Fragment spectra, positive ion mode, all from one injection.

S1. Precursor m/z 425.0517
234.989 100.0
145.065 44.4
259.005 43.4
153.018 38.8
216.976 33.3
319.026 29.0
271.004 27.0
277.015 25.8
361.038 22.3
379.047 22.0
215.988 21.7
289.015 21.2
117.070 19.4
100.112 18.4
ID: Precursor loses CH2O2 to 379.047. Fragments with one fitting formula: 117.070 C9H9+, 100.112 C6H14N+. Formula: undetermined. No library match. RT 6.5 min.

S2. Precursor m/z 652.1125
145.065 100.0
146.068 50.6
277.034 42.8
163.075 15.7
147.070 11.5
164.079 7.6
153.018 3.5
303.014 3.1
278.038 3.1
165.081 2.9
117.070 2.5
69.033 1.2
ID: Formula candidates: C19H30N3O20S+, score 0.14. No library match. RT 6.5 min.

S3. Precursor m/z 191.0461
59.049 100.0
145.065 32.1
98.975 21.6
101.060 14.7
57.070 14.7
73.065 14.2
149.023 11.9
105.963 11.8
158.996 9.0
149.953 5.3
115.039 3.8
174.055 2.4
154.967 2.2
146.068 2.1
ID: Fragments with one fitting formula: 101.060 C5H9O2+, 73.065 C4H9O+, 59.049 C3H7O+, 57.070 C4H9+. Formula: undetermined. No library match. RT 6.5 min.

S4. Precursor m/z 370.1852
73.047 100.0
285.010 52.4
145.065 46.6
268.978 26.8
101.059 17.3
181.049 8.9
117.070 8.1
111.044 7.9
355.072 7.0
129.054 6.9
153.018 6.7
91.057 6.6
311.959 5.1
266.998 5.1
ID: Reads as siloxane background ion. RT 6.6 min.

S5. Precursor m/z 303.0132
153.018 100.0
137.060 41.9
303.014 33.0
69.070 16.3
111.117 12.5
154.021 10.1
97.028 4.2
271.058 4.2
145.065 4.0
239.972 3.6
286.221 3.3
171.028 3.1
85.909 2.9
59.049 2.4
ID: The ion is C14H7O8+. RT 6.6 min.

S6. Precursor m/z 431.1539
177.054 100.0 <C10H9O3+>
153.018 33.8 <C7H5O4+>
219.065 26.4 <C12H11O4+>
145.065 18.9 <C10H9O+>
98.984 15.0
145.029 13.8 <C9H5O2+>
117.070 9.8 <C9H9+>
149.023 8.3 <C8H5O3+>
89.059 5.4 <C4H9O2+>
81.033 5.3 <C5H5O+>
135.102 4.5 <C6H15O3+>
251.091 4.2 <C13H15O5+>
117.033 3.0
171.030 2.9
ID: C19H27O11+; most likely C19H26O11 as [M+H]+. No structure assigned. RT 6.7 min.
Chance of each structure for C19H26O11 [M+H]+: Regaloside F, COc1cc(C=CC(=O)OCC(O)COC2OC(CO)C(O)C(O)C2O)ccc1O 12%; COc1cc(C=CC(=O)OCC(CO)OC2OC(CO)C(O)C(O)C2O)ccc1O 3%; something else 85%

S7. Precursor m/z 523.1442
167.070 100.0 <C9H11O3+>
207.028 65.7 <C10H7O5+>
181.049 17.8 <C9H9O4+>
179.034 17.4 <C9H7O4+>
153.018 9.2 <C7H5O4+>
131.049 8.0 <C9H7O+>
343.082 7.5
85.029 7.3 <C4H5O2+>
71.049 5.5 <C4H7O+>
241.049 5.2 <C14H9O4+>
137.060 4.3 <C8H9O2+>
228.094 4.3
227.066 4.1
97.028 3.9
ID: C24H27O13+; most likely C24H26O13 as [M+H]+. No structure assigned. RT 6.9 min.

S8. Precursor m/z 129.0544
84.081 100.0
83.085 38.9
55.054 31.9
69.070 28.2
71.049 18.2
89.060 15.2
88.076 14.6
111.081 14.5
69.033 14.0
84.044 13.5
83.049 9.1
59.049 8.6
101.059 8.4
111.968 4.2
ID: Precursor loses C2H4O2 to 69.033, C2H2O3 to 55.054. Fragments with one fitting formula: 101.059 C5H9O2+, 89.060 C4H9O2+, 84.044 C4H6NO+, 83.049 C5H7O+, 71.049 C4H7O+, 69.070 C5H9+, 69.033 C4H5O+, 59.049 C3H7O+, 55.054 C4H7+. Formula: undetermined. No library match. RT 6.9 min.

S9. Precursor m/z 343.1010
145.065 100.0 <C10H9O+>
163.039 64.9 <C9H7O3+>
146.068 16.4
163.075 12.8 <C10H11O2+>
181.049 7.1 <C9H9O4+>
153.018 6.2 <C7H5O4+>
75.026 4.1
145.028 4.0
105.033 3.6
164.042 3.0
85.028 1.5
81.033 1.3
135.044 1.2
ID: [M+H]+ of C15H18O9; a weak lead is Caffeic acid hexoside, O=C(C=Cc1ccc(O)c(O)c1)OC1OC(CO)C(O)C(O)C1O or something close to it. RT 6.9 min.
Chance of each structure for C15H18O9 [M+H]+: Caffeic acid hexoside, O=C(C=Cc1ccc(O)c(O)c1)OC1OC(CO)C(O)C(O)C1O 14%; Caffeic acid 3-glucoside, O=C(O)C=Cc1ccc(O)c(OC2OC(CO)C(O)C(O)C2O)c1 4%; something else 82%

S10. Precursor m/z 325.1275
145.064 100.0 <C10H9O+>
163.039 25.0 <C9H7O3+>
153.018 24.7 <C7H5O4+>
154.021 7.4
163.076 3.5
283.011 2.7
117.070 2.5
149.023 2.3
85.028 2.1
146.069 1.8
278.982 1.7
145.028 1.6
138.000 1.6
108.943 1.5
ID: Ion formula probably C16H21O7+. RT 7.0 min.
Chance of each structure for C16H20O7 [M+H]+: Tetralone-4-o-beta-glucopyranoside, O=C1CCC(OC2OC(CO)C(O)C(O)C2O)c2ccccc21 12%; something else 88%

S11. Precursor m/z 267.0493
153.018 100.0 <C7H5O4+>
98.984 27.8
174.063 12.7
97.028 11.3 <C5H5O2+>
127.039 10.5 <C6H7O3+>
195.102 9.8
249.112 9.6
218.089 9.4
206.090 9.3
171.029 9.1 <C7H7O5+>
145.065 4.4 <C10H9O+>
146.067 3.9
177.091 3.9
173.059 3.9
ID: Ion formula probably C12H11O7+. RT 7.0 min.

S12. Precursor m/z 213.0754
195.029 100.0
153.054 60.0 <C8H9O3+>
125.059 57.4 <C7H9O2+>
140.046 52.2 <C7H8O3+•>
163.039 44.3 <C9H7O3+>
155.070 42.7 <C8H11O3+>
167.070 40.3 <C9H11O3+>
107.049 37.1 <C7H7O+>
151.039 36.4 <C8H7O3+>
84.959 36.3
149.060 32.0 <C9H9O2+>
135.044 30.0 <C8H7O2+>
154.967 28.0
153.018 22.9 <C7H5O4+>
ID: C10H13O5+; most likely C10H12O5 as [M+H]+. No structure assigned. RT 7.0 min.
Chance of each structure for C10H12O5 [M+H]+: Danielone, COc1cc(C(=O)CO)cc(OC)c1O 36%; something else 64%

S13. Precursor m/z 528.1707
153.018 100.0 <C7H5O4+>
137.060 20.9 <C8H9O2+>
297.059 12.6 <C13H13O8+>
171.029 11.4 <C7H7O5+>
127.039 7.8 <C6H7O3+>
313.071 5.7
97.028 5.6 <C5H5O2+>
275.091 5.3 <C15H15O5+>
331.081 4.8 <C17H15O7+>
81.033 2.7
154.021 2.2
303.085 2.0
151.039 2.0
179.035 2.0
ID: [M+NH4]+ of C23H26O13; a weak lead is COc1cc(C2OC3C(OC2CO)OC(COC(=O)c2cc(O)c(O)c(O)c2)C(O)C3O)ccc1O or something close to it. RT 7.1 min.
Chance of each structure for C23H26O13 [M+NH4]+: COc1cc(C2OC3C(OC2CO)OC(COC(=O)c2cc(O)c(O)c(O)c2)C(O)C3O)ccc1O 8%; COc1cc(C2OC3C(OC2COC(=O)c2cc(O)c(O)c(O)c2)OC(CO)C(O)C3O)ccc1O 3%; something else 89%

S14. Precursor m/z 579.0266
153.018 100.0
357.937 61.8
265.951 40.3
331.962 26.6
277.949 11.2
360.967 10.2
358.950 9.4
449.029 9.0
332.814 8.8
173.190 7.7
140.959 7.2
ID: Reads as inorganic or metal-containing ion. RT 7.1 min.

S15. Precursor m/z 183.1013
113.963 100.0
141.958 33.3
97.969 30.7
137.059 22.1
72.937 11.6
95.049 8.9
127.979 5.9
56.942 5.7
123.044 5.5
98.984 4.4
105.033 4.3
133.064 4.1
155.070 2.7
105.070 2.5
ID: Ion formula probably C10H15O3+. Much of the strong signal is not assigned to this ion. RT 7.1 min.

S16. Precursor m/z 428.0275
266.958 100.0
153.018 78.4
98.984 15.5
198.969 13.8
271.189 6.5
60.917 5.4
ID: Reads as inorganic or metal-containing ion. RT 7.2 min.

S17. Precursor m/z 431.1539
177.054 100.0 <C10H9O3+>
219.065 24.7 <C12H11O4+>
145.028 18.5 <C9H5O2+>
153.018 11.2 <C7H5O4+>
98.984 10.4
251.091 9.9 <C13H15O5+>
178.058 5.4
149.022 3.6
135.101 2.1
220.067 1.7
268.959 1.7
292.331 1.5
162.031 1.4
325.314 1.4
ID: C19H27O11+; most likely C19H26O11 as [M+H]+. No structure assigned. RT 7.2 min.
Chance of each structure for C19H26O11 [M+H]+: Regaloside F, COc1cc(C=CC(=O)OCC(O)COC2OC(CO)C(O)C(O)C2O)ccc1O 13%; COc1cc(C=CC(=O)OCC(CO)OC2OC(CO)C(O)C(O)C2O)ccc1O 3%; something else 84%

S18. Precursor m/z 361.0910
167.070 100.0 <C9H11O3+>
147.044 51.6 <C9H7O2+>
207.030 34.2
179.034 33.8 <C9H7O4+>
181.050 29.2 <C9H9O4+>
163.075 24.3 <C10H11O2+>
153.018 19.9 <C7H5O4+>
75.026 8.0
311.055 7.6 <C17H11O6+>
151.039 6.3 <C8H7O3+>
107.049 5.2 <C7H7O+>
227.071 5.1 <C14H11O3+>
168.073 5.0
163.038 4.9 <C9H7O3+>
ID: C18H17O8+; most likely C18H16O8 as [M+H]+. No structure assigned. RT 7.2 min.

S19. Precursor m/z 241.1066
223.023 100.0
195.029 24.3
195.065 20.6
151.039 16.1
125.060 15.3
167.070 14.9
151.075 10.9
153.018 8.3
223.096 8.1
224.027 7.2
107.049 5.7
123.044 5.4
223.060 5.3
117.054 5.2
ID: Ion formula probably C12H17O5+. Much of the strong signal is not assigned to this ion. RT 7.3 min.

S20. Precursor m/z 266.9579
98.984 100.0
249.112 34.6
105.033 30.9 <C7H5O+>
153.018 26.8
97.028 26.7 <C5H5O2+>
204.958 26.2
195.101 10.7
207.028 6.8
220.952 6.3 <C7H4NaO3P2+>
127.952 6.2
177.091 6.1
205.049 5.8
178.979 5.8
249.038 5.6
ID: Ion formula probably C8H6NaO5P2+. RT 7.3 min.

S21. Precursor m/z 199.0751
153.070 100.0 <C12H9+>
171.080 54.4 <C12H11O+>
199.075 50.7 <C13H11O2+ (precursor)>
181.086 20.3
69.070 14.9
143.085 7.9 <C11H11+>
154.073 6.7
128.950 6.2
111.117 5.7
96.961 5.4
121.065 5.2
152.042 4.8
172.084 4.7
74.096 4.0
ID: C13H11O2+; most likely C13H10O2 as [M+H]+. No structure assigned. RT 7.4 min.

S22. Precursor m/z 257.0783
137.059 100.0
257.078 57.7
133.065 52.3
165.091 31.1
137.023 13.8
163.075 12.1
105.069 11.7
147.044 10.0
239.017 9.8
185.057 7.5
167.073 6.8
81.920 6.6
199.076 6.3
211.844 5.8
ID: Fragments with one fitting formula: 165.091 C10H13O2+, 137.023 C7H5O3+, 105.069 C8H9+. Formula candidates: C13H14NaO4+, score 0.32; C10H18KO5+, score 0.08. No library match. RT 7.4 min.

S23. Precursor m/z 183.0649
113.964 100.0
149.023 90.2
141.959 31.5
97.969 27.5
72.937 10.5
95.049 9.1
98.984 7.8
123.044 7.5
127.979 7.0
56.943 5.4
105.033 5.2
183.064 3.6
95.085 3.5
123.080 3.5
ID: C9H11O4+; most likely C9H10O4 as [M+H]+. No structure assigned. Much of the strong signal is not assigned to this ion. RT 7.4 min.

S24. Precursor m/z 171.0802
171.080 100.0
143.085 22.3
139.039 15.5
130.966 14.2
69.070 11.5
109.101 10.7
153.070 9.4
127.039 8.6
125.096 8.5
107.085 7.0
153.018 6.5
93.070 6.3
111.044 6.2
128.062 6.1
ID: The ion is C12H11O+. RT 7.4 min.

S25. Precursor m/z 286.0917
153.018 100.0 <C7H5O4+>
204.980 10.3
253.085 10.2
269.065 10.1 <C12H13O7+>
69.070 9.7 <C5H9+>
222.991 8.5
98.984 7.8
111.116 6.1
167.070 5.5 <C9H11O3+>
154.022 3.0
179.000 2.4
160.977 2.2
193.085 2.2
63.000 2.2
ID: Ion formula probably C12H16NO7+. RT 7.4 min.

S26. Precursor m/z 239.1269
159.044 100.0 <C10H7O2+>
105.033 95.5 <C7H5O+>
163.075 74.5 <C10H11O2+>
193.013 45.6
59.049 30.0 <C3H7O+>
199.075 22.2
197.080 17.2 <C10H13O4+>
153.070 16.7 <C12H9+>
165.018 13.8
91.054 6.5 <C7H7+>
171.080 6.3 <C12H11O+>
221.082 6.2
175.075 5.9 <C11H11O2+>
95.086 5.7 <C7H11+>
ID: Ion formula probably C13H19O4+. RT 7.5 min.

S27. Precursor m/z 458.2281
153.018 100.0 <C7H5O4+>
96.044 73.9 <C5H6NO+>
136.076 68.1 <C8H10NO+>
218.118 62.5 <C13H16NO2+>
313.154 59.1 <C18H21N2O3+>
261.124 33.4 <C14H17N2O3+>
162.055 28.3 <C9H8NO2+>
359.159 27.5 <C19H23N2O5+>
83.049 22.0 <C5H7O+>
159.081 11.1 <C11H11O+>
151.075 7.5 <C9H11O2+>
458.228 7.4 <C24H32N3O6+ (precursor)>
317.950 5.4
195.029 5.2 <C9H7O5+>
ID: Ion formula probably C24H32N3O6+. RT 7.5 min.

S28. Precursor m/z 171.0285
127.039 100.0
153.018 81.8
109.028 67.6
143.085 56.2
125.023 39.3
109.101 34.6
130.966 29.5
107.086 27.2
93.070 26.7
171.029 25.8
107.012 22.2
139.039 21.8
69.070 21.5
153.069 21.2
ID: [M+H]+ of C7H6O5; a weak lead is Gallic acid, O=C(O)c1cc(O)c(O)c(O)c1 or something close to it. RT 7.5 min.

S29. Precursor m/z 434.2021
85.028 100.0 <C4H5O2+>
71.049 96.7 <C4H7O+>
129.054 35.3 <C6H9O3+>
153.018 23.0 <C7H5O4+>
145.065 19.9 <C10H9O+>
83.049 13.6 <C5H7O+>
57.034 10.0 <C3H5O+>
97.028 6.6 <C5H5O2+>
151.039 6.5 <C8H7O3+>
98.984 6.2
266.957 4.4
111.044 4.3 <C6H7O2+>
146.067 3.6
161.060 3.3
ID: [M+NH4]+ of C19H28O10; a weak lead is CC1OC(OC2C(OCc3ccccc3)OC(CO)C(O)C2O)C(O)C(O)C1O or something close to it. Class: Organooxygen compounds. RT 7.6 min.
Chance of each structure for C19H28O10 [M+NH4]+: hydrangeifolin I, CC1OC(OCC2OC(OCc3ccccc3)C(O)C(O)C2O)C(O)C(O)C1O 15%; CC1OC(OC2C(OCc3ccccc3)OC(CO)C(O)C2O)C(O)C(O)C1O 12%; something else 73%

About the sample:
The study covers: Aspergillaceae sp., Meruliaceae sp.
Acquired on: Q Exactive Plus
Study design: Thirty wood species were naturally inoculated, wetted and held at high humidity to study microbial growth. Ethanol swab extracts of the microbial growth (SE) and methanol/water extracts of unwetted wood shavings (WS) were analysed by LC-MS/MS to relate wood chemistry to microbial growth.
Sample: extract: 50/50 methanol/water; material: unwetted wood shavings
Title: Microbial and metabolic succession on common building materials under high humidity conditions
